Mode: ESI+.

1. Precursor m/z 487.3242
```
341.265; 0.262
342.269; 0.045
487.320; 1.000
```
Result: Tentatively CCCCCCCCCCCC(=O)OCCOCCOCCOCCOCCOCCO or a related isomer (C24H48O8, [M+Na]+). This ion alone may not settle the call. It comes off at 578 s.
Peak formulas, by exact mass: 341.265 C18H38NaO4+; 487.320 C24H48NaO8+ (precursor)

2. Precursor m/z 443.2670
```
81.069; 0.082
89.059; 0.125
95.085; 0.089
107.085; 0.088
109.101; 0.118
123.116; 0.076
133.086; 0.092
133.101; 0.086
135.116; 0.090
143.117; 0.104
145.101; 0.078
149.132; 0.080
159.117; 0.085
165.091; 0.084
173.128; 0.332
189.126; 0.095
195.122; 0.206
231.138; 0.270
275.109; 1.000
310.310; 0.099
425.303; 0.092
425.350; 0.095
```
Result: Small ions: 173.128 C8H17N2O2+, 165.091 C10H13O2+, 159.117 C12H15+, 149.132 C11H17+, 145.101 C11H13+, 143.117 C7H15N2O+, 135.116 C10H15+, 133.101 C10H13+, 133.086 C6H13O3+, 123.116 C9H15+, 109.101 C8H13+, 107.085 C8H11+, 95.085 C7H11+, 89.059 C4H9O2+, 81.069 C6H9+. It comes off at 586 s.

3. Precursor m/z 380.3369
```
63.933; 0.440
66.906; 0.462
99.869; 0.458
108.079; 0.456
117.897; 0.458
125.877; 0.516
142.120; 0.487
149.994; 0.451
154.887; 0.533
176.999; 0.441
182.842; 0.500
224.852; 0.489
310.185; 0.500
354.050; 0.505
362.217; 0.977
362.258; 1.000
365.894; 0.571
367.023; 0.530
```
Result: Best ion formula, uncertain: C20H46NO5+. A better scan would help confirm this. It comes off at 588 s.

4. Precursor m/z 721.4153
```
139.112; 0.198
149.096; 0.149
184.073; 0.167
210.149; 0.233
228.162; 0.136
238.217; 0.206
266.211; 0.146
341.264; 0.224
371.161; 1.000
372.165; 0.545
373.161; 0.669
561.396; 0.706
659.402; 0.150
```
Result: Small ions: 149.096 C10H13O+, 139.112 C9H15O+. It comes off at 599 s.

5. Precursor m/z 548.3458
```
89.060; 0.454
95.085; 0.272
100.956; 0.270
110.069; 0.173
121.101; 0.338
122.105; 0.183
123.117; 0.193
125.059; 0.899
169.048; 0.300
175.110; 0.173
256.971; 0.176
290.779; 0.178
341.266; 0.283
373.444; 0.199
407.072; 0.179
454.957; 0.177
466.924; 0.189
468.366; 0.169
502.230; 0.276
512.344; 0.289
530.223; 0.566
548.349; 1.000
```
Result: Small ions: 125.059 C7H9O2+, 123.117 C9H15+, 121.101 C9H13+, 95.085 C7H11+, 89.060 C4H9O2+. Often a marker: 89.060 (polyethylene glycol unit); isomers are possible. It comes off at 630 s.

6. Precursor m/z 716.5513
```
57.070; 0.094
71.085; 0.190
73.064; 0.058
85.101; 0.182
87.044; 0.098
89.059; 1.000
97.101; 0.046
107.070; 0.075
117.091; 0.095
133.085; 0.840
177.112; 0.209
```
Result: Tentatively CCCCCCCCCCCCCCOCCOCCOCCOCCOCCOCCOCCOCCOCCOCCOCCO or a related isomer (C36H74O12, [M+NH4]+). Likely class: Organooxygen compounds. It comes off at 637 s.
Chance of each structure for C36H74O12 [M+NH4]+: CCCCCCCCCCCCCCOCCOCCOCCOCCOCCOCCOCCOCCOCCOCCOCCO 39%; something else 61%
Peak formulas, by exact mass: 57.070 C4H9+; 71.085 C5H11+; 73.064 C4H9O+; 85.101 C6H13+; 87.044 C4H7O2+; 89.059 C4H9O2+; 97.101 C7H13+; 107.070 C4H11O3+; 117.091 C6H13O2+; 133.085 C6H13O3+; 177.112 C8H17O4+

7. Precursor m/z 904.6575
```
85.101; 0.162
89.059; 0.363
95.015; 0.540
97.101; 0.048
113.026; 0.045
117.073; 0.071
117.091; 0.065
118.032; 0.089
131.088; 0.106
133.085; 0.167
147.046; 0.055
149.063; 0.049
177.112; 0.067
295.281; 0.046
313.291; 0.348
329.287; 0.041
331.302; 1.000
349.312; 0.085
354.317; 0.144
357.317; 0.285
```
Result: Small ions: 133.085 C6H13O3+, 117.091 C6H13O2+, 89.059 C4H9O2+, 85.101 C6H13+. Often a marker: 133.085 (polyethylene glycol unit), 89.059 (polyethylene glycol unit); isomers are possible. It comes off at 645 s.

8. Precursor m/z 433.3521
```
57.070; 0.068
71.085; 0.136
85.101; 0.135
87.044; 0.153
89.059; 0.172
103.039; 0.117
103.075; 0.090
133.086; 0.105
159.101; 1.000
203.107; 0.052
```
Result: Ion C24H49O6+, likely [M+H]+ of C24H48O6; structure open. It comes off at 662 s.
Peak formulas, by exact mass: 57.070 C4H9+; 71.085 C5H11+; 85.101 C6H13+; 87.044 C4H7O2+; 103.039 C4H7O3+; 103.075 C5H11O2+; 159.101 C8H15O3+

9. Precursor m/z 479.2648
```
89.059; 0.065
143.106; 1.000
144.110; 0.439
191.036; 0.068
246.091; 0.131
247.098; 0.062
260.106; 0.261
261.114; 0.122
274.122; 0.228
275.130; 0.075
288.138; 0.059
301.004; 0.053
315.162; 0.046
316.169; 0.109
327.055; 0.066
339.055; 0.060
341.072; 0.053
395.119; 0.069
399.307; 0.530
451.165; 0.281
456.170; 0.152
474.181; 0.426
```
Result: Neutral losses: SO3 to 399.307. Small ions: 143.106 C8H15O2+, 89.059 C4H9O2+. It comes off at 675 s.

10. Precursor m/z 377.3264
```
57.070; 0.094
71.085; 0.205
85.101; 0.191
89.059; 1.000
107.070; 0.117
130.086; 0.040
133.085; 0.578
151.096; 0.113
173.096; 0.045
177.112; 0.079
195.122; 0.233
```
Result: Tentatively 2-[2-[2-(2-tridecoxyethoxy)ethoxy]ethoxy]ethanol, CCCCCCCCCCCCCOCCOCCOCCOCCO or a related isomer (C21H44O5, [M+H]+). Likely class: Organooxygen compounds. It comes off at 677 s.
Chance of each structure for C21H44O5 [M+H]+: 2-[2-[2-(2-tridecoxyethoxy)ethoxy]ethoxy]ethanol, CCCCCCCCCCCCCOCCOCCOCCOCCO 58%; something else 42%
Peak formulas, by exact mass: 57.070 C4H9+; 71.085 C5H11+; 85.101 C6H13+; 107.070 C4H11O3+; 151.096 C6H15O4+; 195.122 C8H19O5+

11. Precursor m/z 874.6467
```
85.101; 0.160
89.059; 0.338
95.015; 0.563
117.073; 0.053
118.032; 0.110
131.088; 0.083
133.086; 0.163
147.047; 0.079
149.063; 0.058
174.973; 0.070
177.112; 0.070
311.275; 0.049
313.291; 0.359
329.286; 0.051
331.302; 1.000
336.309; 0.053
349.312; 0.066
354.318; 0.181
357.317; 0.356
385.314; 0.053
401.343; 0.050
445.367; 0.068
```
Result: Best ion formula, uncertain: C44H92NO15+. This ion alone may not settle the call. It comes off at 682 s.

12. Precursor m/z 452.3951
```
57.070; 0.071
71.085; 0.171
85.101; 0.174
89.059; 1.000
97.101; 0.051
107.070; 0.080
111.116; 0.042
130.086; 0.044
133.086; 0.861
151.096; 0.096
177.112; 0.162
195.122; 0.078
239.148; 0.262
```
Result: [M+NH4]+ of C24H50O6; probably CCCCCCCCCCCCCCOCCOCCOCCOCCOCCO or a near isomer. Likely class: Organooxygen compounds. It comes off at 704 s.
Chance of each structure for C24H50O6 [M+NH4]+: CCCCCCCCCCCCCCOCCOCCOCCOCCOCCO 73%; something else 27%
Peak formulas, by exact mass: 57.070 C4H9+; 71.085 C5H11+; 85.101 C6H13+; 97.101 C7H13+; 107.070 C4H11O3+; 111.116 C8H15+; 151.096 C6H15O4+; 195.122 C8H19O5+; 239.148 C10H23O6+

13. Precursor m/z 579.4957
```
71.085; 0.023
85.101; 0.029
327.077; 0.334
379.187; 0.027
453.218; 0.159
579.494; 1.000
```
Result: Small ions: 85.101 C6H13+, 71.085 C5H11+. It comes off at 809 s.

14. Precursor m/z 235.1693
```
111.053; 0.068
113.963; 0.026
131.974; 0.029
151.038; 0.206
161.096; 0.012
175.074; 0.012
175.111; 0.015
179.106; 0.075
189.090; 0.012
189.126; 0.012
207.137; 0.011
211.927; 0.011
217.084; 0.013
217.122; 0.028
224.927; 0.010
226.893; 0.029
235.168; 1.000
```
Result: Best ion formula, uncertain: C15H23O2+. This spectrum alone may not be enough to confirm it. It comes off at 849 s.

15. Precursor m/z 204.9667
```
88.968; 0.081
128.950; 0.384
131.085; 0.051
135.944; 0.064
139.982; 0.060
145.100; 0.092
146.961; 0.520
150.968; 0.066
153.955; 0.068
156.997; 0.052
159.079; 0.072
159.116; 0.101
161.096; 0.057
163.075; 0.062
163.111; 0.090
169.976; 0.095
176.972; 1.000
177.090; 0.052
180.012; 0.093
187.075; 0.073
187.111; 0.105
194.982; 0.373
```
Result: Likely inorganic or metal-containing ion. It comes off at 851 s.

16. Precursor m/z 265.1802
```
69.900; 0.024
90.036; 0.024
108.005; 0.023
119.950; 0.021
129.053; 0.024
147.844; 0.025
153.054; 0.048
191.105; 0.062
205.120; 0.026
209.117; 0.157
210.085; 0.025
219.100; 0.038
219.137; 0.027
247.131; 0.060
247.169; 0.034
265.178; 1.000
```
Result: Best ion formula, uncertain: C16H25O3+. It comes off at 909 s.
Peak formulas, by exact mass: 153.054 C8H9O3+; 191.105 C12H15O2+; 209.117 C12H17O3+; 219.137 C14H19O2+; 247.169 C16H23O2+; 265.178 C16H25O3+ (precursor)

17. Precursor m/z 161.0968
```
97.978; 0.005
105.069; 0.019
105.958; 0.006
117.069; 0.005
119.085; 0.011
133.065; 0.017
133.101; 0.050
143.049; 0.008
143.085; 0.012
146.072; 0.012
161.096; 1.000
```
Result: Neutral losses: CO to 133.101, C2H4 to 133.065, C2H2O to 119.085. Small ions: 143.085 C11H11+, 133.101 C10H13+, 119.085 C9H11+, 117.069 C9H9+, 105.069 C8H9+. It comes off at 951 s.

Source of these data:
Source given for the study: environmental samples
Instrument: LTQ Orbitrap Elite
Sample metadata: material: seawater or river water; site: Border Field; extract: PPL solid-phase extraction; latitude and longitude as deposited: 32.54 N, 117.13 W; setting: surf zone; method: LC-MS/MS positive mode, LTQ Orbitrap Elite
Study: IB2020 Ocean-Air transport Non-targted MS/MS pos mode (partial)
